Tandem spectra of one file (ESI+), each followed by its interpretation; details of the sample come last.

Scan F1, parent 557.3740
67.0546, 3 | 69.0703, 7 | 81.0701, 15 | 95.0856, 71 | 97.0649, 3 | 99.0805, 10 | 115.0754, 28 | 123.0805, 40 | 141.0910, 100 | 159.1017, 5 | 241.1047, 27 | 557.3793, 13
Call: By mass alone: 141.0910 C8H13O2+, 123.0805 C8H11O+, 115.0754 C6H11O2+, 99.0805 C6H11O+, 95.0856 C7H11+, 81.0701 C6H9+, 69.0703 C5H9+. Tentative formulas, best first: C28H53N4O5S+ 0.08. RT 445 s.

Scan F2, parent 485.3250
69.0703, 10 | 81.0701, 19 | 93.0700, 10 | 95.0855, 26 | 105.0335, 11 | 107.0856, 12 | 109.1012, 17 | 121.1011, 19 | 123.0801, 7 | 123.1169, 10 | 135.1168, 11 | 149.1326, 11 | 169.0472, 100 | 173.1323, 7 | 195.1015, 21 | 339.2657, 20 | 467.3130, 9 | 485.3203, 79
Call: By mass alone: 173.1323 C13H17+, 149.1326 C11H17+, 123.1169 C9H15+, 123.0801 C8H11O+, 109.1012 C8H13+, 107.0856 C8H11+, 95.0855 C7H11+, 93.0700 C7H9+, 81.0701 C6H9+, 69.0703 C5H9+. Tentative formulas, best first: C28H46NaO5+ 0.09. RT 446 s.

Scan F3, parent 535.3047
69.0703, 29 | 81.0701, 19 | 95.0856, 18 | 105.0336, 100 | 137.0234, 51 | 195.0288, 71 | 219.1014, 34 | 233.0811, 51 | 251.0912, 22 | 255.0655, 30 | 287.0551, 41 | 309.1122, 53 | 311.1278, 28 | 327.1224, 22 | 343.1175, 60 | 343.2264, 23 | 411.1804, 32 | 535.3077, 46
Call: Best ion formula, uncertain: C33H43O6+. RT 446 s.
Peak assignments: 535.3077: C33H43O6+ (precursor) | 411.1804: C24H27O6+ | 343.2264: C22H31O3+ | 343.1175: C19H19O6+ | 327.1224: C19H19O5+ | 311.1278: C19H19O4+ | 309.1122: C19H17O4+ | 287.0551: C15H11O6+ | 255.0655: C15H11O4+ | 251.0912: C13H15O5+ | 233.0811: C13H13O4+ | 219.1014: C13H15O3+ | 195.0288: C9H7O5+ | 137.0234: C7H5O3+ | 105.0336: C7H5O+ | 95.0856: C7H11+ | 81.0701: C6H9+ | 69.0703: C5H9+
Structure candidates for C33H42O6 [M+H]+, most likely first: ochrocarpinone A, CC(C)=CCC1CC2(CC=C(C)C)C(=O)C(C(=O)c3ccccc3)(C(=O)C3=C2OC(C)(C)C(OO)C3)C1(C)C (0.14) | CC(C)=CCC1=C2OC(C(C)(C)OO)CC23CC(CC=C(C)C)C(C)(C)C(C(=O)c2ccccc2)(C1=O)C3=O (0.07) | CC(C)=CCC1CC2(CC=C(C)C)C(=O)C3=C(OC(C)(C)C(OO)C3)C(C(=O)c3ccccc3)(C2=O)C1(C)C (0.05) | not listed (0.74)

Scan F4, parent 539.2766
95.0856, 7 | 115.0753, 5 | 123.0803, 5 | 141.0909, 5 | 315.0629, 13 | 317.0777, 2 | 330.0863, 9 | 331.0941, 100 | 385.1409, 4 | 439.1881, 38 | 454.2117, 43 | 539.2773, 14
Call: Likely formula C33H40O5 ([M+Na]+, ion C33H40NaO5+). Another ion of the same compound would help confirm this. RT 446 s.
Peak assignments: 539.2773: C33H40NaO5+ (precursor) | 454.2117: C28H31NaO4+• | 439.1881: C27H28NaO4+ | 331.0941: C19H16NaO4+ | 315.0629: C18H12NaO4+ | 141.0909: C8H13O2+ | 123.0803: C8H11O+ | 115.0753: C6H11O2+ | 95.0856: C7H11+

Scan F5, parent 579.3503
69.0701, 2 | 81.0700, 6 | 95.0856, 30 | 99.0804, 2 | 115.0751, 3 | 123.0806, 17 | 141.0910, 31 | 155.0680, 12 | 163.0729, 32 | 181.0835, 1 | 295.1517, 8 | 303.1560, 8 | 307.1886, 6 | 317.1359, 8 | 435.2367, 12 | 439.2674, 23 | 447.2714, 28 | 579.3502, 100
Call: By mass alone: 141.0910 C8H13O2+, 123.0806 C8H11O+, 115.0751 C6H11O2+, 99.0804 C6H11O+, 95.0856 C7H11+, 81.0700 C6H9+, 69.0701 C5H9+. Tentative formulas, best first: C30H52NaO9+ 0.28. RT 447 s.

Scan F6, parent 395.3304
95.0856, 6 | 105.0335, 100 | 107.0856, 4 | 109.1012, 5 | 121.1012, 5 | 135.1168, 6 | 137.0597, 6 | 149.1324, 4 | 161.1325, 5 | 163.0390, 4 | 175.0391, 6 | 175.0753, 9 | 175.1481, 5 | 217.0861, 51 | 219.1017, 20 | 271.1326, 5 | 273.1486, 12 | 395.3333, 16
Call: Composition C28H43O+; not identified further. This scan alone may not settle the call. RT 449 s.
Peak assignments: 395.3333: C28H43O+ (precursor) | 175.1481: C13H19+ | 161.1325: C12H17+ | 149.1324: C11H17+ | 109.1012: C8H13+ | 107.0856: C8H11+ | 105.0335: C7H5O+ | 95.0856: C7H11+

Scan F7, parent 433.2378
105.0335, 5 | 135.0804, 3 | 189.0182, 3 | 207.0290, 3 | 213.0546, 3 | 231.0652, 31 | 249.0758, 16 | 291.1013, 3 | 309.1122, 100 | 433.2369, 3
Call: Likely formula C28H32O4 ([M+H]+, ion C28H33O4+). Class: Benzene and substituted derivatives. RT 451 s.
Peak assignments: 433.2369: C28H33O4+ (precursor) | 309.1122: C19H17O4+ | 231.0652: C13H11O4+ | 105.0335: C7H5O+
Structure candidates for C28H32O4 [M+H]+, most likely first: C=C(C)C(CC=C(C)C)Cc1c(O)c2c(c(C(=O)c3ccccc3)c1O)OC(C)(C)C=C2 (in silico) (0.04) | CC(C)=CCCC(C)=CCc1c(O)c2c(c(C(=O)c3ccccc3)c1O)OC(C)(C)C=C2 (in silico) (0.04) | CC(C)=CCCC(C)=CCc1c(O)c(C(=O)c2ccccc2)c(O)c2c1OC(C)(C)C=C2 (in silico) (0.03) | not listed (0.89)

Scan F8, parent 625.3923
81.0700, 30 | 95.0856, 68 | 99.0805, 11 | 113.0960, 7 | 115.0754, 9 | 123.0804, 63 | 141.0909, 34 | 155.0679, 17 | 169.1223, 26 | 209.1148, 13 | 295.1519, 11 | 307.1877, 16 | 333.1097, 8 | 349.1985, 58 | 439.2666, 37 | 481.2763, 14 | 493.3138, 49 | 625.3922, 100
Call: Best ion formula, uncertain: C32H58NaO10+. This scan alone may not settle the call. RT 452 s.
Peak assignments: 625.3922: C32H58NaO10+ (precursor) | 493.3138: C26H46NaO7+ | 481.2763: C24H42NaO8+ | 439.2666: C22H40NaO7+ | 349.1985: C18H30NaO5+ | 307.1877: C16H28NaO4+ | 295.1519: C14H24NaO5+ | 209.1148: C10H18NaO3+ | 169.1223: C10H17O2+ | 155.0679: C6H12NaO3+ | 141.0909: C8H13O2+ | 123.0804: C8H11O+ | 115.0754: C6H11O2+ | 113.0960: C7H13O+ | 99.0805: C6H11O+ | 95.0856: C7H11+ | 81.0700: C6H9+

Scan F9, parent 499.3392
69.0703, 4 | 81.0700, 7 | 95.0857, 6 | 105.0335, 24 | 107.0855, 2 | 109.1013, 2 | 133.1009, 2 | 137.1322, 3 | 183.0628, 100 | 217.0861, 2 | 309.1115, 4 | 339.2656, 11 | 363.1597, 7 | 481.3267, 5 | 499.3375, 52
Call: Best ion formula, uncertain: C29H48NaO5+. This scan alone may not settle the call. RT 454 s.
Peak assignments: 499.3375: C29H48NaO5+ (precursor) | 339.2656: C22H36NaO+ | 183.0628: C7H12NaO4+ | 105.0335: C7H5O+ | 95.0857: C7H11+ | 81.0700: C6H9+

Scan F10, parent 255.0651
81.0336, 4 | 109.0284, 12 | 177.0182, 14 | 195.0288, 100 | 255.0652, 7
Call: Best ion formula, uncertain: C15H11O4+. May be an in-source fragment. Some main peaks are unassigned, so the spectrum may be mixed. RT 455 s.

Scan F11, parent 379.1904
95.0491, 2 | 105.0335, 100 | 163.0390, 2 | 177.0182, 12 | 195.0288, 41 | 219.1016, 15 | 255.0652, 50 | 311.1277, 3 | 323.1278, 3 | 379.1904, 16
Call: Likely formula C24H26O4 ([M+H]+, ion C24H27O4+). RT 455 s.
Peak assignments: 379.1904: C24H27O4+ (precursor) | 255.0652: C15H11O4+ | 219.1016: C13H15O3+ | 177.0182: C9H5O4+ | 105.0335: C7H5O+

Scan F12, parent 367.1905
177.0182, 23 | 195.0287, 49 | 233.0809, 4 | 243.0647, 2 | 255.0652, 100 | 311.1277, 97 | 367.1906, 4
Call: Tentatively Clusiaphenone B, CC(C)=CCc1c(O)c(CC=C(C)C)c(O)c(C(=O)c2ccccc2)c1O or a related isomer (C23H26O4, [M+H]+). Class: Benzene and substituted derivatives. RT 456 s.
Peak assignments: 367.1906: C23H27O4+ (precursor) | 311.1277: C19H19O4+ loss of C4H8 | 255.0652: C15H11O4+ | 233.0809: C13H13O4+ | 177.0182: C9H5O4+
Structure candidates for C23H26O4 [M+H]+, most likely first: Clusiaphenone B, CC(C)=CCc1c(O)c(CC=C(C)C)c(O)c(C(=O)c2ccccc2)c1O (0.30) | not listed (0.70)

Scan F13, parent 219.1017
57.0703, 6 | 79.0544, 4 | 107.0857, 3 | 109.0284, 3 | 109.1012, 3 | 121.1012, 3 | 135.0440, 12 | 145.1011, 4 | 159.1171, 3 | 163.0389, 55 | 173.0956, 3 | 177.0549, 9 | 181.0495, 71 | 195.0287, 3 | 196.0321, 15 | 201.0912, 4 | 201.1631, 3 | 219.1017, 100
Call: Composition C13H15O3+; not identified further. RT 457 s.

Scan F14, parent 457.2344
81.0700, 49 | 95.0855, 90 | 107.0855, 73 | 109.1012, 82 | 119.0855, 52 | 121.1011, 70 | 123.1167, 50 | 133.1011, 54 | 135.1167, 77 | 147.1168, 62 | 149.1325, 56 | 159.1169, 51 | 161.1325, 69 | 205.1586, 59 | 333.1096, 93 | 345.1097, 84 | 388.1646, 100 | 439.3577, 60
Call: Best ion formula, uncertain: C28H34NaO4+. Another ion of the same compound would help confirm this. RT 458 s.
Peak assignments: 388.1646: C23H25NaO4+• | 345.1097: C20H18NaO4+ | 333.1096: C19H18NaO4+ | 205.1586: C14H21O+ | 161.1325: C12H17+ | 159.1169: C12H15+ | 149.1325: C11H17+ | 147.1168: C11H15+ | 123.1167: C9H15+ | 119.0855: C9H11+ | 109.1012: C8H13+ | 107.0855: C8H11+ | 95.0855: C7H11+ | 81.0700: C6H9+

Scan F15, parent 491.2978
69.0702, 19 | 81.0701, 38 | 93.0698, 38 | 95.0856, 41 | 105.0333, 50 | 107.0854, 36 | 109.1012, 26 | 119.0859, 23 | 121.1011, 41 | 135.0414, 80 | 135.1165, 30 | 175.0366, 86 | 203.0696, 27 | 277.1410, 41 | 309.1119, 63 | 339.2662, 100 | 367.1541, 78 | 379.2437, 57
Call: Best ion formula, uncertain: C26H44NaO7+. RT 458 s.
Peak assignments: 339.2662: C22H36NaO+ | 277.1410: C14H22NaO4+ | 203.0696: C12H11O3+ | 175.0366: C8H8NaO3+ | 135.0414: C6H8NaO2+ | 119.0859: C9H11+ | 109.1012: C8H13+ | 107.0854: C8H11+ | 105.0333: C7H5O+ | 95.0856: C7H11+ | 93.0698: C7H9+ | 81.0701: C6H9+ | 69.0702: C5H9+

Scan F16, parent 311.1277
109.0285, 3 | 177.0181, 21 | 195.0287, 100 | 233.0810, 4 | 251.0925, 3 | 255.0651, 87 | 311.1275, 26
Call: Best ion formula, uncertain: C19H19O4+. May be an in-source fragment. RT 459 s.
Peak assignments: 311.1275: C19H19O4+ (precursor) | 255.0651: C15H11O4+ loss of C4H8 | 233.0810: C13H13O4+ loss of C6H6 | 177.0181: C9H5O4+

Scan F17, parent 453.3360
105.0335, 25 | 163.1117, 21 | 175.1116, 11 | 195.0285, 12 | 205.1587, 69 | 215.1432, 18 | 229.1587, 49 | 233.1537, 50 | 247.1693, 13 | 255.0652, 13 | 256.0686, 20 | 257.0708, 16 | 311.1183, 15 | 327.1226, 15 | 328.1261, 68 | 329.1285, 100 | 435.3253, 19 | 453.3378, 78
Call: Composition C30H45O3+; not identified further. RT 459 s.
Peak assignments: 453.3378: C30H45O3+ (precursor) | 435.3253: C30H43O2+ loss of H2O | 247.1693: C16H23O2+ | 233.1537: C15H21O2+ | 229.1587: C16H21O+ | 215.1432: C15H19O+ | 205.1587: C14H21O+ | 175.1116: C12H15O+ | 163.1117: C11H15O+ | 105.0335: C7H5O+

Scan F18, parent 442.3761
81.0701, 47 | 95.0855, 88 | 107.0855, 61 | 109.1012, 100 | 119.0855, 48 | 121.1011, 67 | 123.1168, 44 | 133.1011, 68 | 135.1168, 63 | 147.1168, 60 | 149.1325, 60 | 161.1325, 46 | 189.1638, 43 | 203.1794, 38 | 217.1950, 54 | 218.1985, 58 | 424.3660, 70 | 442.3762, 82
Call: Composition C30H49O2+; not identified further. Class: Prenol lipids. The selected precursor is its M+1 isotope peak. RT 460 s.

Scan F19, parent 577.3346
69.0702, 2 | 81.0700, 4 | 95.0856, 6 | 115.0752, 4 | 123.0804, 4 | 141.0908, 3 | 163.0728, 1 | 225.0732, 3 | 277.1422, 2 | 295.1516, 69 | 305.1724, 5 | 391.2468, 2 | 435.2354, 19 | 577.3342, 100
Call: By mass alone: 123.0804 C8H11O+, 115.0752 C6H11O2+, 95.0856 C7H11+, 81.0700 C6H9+. Tentative formulas, best first: C30H50NaO9+ 0.20. RT 460 s.

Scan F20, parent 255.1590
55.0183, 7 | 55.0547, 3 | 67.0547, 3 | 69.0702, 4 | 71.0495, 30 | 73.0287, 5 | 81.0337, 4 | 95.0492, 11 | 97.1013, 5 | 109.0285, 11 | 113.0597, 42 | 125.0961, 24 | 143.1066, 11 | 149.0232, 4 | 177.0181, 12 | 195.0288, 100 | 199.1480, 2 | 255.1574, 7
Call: Composition C14H23O4+; not identified further. RT 461 s.
Peak assignments: 255.1574: C14H23O4+ (precursor) | 143.1066: C8H15O2+ | 125.0961: C8H13O+ | 113.0597: C6H9O2+ | 109.0285: C6H5O2+ | 97.1013: C7H13+ | 95.0492: C6H7O+ | 81.0337: C5H5O+ | 73.0287: C3H5O2+ | 71.0495: C4H7O+ | 55.0183: C3H3O+

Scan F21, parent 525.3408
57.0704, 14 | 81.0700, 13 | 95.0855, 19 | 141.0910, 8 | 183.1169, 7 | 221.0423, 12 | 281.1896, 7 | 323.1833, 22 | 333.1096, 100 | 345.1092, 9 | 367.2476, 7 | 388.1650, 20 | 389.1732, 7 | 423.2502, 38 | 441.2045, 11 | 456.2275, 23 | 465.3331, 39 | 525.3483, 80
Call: By mass alone: 141.0910 C8H13O2+, 95.0855 C7H11+, 81.0700 C6H9+, 57.0704 C4H9+. RT 461 s.

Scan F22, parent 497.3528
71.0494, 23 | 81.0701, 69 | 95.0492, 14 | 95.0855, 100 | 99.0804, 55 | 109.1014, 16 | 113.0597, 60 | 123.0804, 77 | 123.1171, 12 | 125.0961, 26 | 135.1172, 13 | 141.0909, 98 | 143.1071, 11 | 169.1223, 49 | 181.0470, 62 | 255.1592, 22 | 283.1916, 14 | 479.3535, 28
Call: By mass alone: 169.1223 C10H17O2+, 143.1071 C8H15O2+, 141.0909 C8H13O2+, 125.0961 C8H13O+, 123.1171 C9H15+, 123.0804 C8H11O+, 113.0597 C6H9O2+, 109.1014 C8H13+, 99.0804 C6H11O+, 95.0855 C7H11+, 95.0492 C6H7O+, 81.0701 C6H9+, 71.0494 C4H7O+. RT 462 s.

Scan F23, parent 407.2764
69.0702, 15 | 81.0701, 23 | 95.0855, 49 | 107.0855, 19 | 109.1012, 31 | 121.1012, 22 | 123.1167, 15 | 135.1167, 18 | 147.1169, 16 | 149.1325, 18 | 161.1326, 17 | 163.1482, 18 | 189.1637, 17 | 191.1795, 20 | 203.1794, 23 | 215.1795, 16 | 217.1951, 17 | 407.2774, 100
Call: Best ion formula, uncertain: C22H40NaO5+. RT 463 s.
Peak assignments: 407.2774: C22H40NaO5+ (precursor) | 217.1951: C16H25+ | 215.1795: C16H23+ | 203.1794: C15H23+ | 191.1795: C14H23+ | 189.1637: C14H21+ | 163.1482: C12H19+ | 161.1326: C12H17+ | 149.1325: C11H17+ | 147.1169: C11H15+ | 123.1167: C9H15+ | 109.1012: C8H13+ | 107.0855: C8H11+ | 95.0855: C7H11+ | 81.0701: C6H9+ | 69.0702: C5H9+

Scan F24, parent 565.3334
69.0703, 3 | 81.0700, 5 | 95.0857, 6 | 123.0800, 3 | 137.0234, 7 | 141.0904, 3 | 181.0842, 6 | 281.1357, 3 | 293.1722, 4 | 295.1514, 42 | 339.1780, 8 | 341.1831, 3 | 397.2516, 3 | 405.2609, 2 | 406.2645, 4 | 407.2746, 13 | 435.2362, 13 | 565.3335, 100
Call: By mass alone: 123.0800 C8H11O+, 95.0857 C7H11+, 81.0700 C6H9+, 69.0703 C5H9+. RT 465 s.

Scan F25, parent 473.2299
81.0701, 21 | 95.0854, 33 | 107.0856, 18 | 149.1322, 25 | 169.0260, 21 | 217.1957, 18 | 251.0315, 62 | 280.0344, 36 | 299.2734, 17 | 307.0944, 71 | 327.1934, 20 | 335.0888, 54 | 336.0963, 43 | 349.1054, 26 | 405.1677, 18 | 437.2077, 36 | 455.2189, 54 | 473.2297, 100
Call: Neutral losses: H2O to 455.2189, 2 H2O to 437.2077, C5H8 to 405.1677. Tentative formulas, best first: C23H38O8P+ 0.62; C28H34NaO5+ 0.25. Under C23H38O8P+: fragment formulas: 455.2189 C23H36O7P+, 437.2077 C23H34O6P+, 405.1677 C18H30O8P+, 349.1054 C14H22O8P+, 335.0888 C13H20O8P+, 327.1934 C14H32O6P+, 307.0944 C12H20O7P+, 299.2734 C22H35+, 251.0315 C8H12O7P+, 217.1957 C16H25+, 169.0260 C4H10O5P+, 149.1322 C11H17+, 107.0856 C8H11+, 95.0854 C7H11+, 81.0701 C6H9+. RT 465 s.

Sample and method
Source given for the study: environmental samples
Instrument: Q Exactive
Run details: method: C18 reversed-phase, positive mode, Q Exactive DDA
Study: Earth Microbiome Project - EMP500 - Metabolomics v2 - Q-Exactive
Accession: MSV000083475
